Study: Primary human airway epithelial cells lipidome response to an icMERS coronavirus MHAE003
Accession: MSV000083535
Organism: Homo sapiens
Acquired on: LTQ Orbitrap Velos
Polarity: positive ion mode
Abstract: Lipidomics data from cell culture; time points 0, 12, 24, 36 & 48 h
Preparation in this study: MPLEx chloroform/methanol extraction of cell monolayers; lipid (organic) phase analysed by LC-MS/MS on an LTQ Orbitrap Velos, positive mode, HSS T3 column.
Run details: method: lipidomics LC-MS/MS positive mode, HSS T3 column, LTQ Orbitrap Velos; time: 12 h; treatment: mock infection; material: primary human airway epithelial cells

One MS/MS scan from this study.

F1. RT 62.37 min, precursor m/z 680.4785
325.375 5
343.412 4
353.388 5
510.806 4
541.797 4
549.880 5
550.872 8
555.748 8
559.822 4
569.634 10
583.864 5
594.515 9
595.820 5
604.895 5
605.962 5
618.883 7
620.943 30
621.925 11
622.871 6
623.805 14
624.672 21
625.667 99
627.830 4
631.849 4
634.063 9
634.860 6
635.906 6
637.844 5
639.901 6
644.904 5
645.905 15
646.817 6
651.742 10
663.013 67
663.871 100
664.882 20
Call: Ion formula C42H67NO4P+; adduct and structure open. Another ion of the same compound would help confirm this. Much of the strong signal is not assigned to this ion.
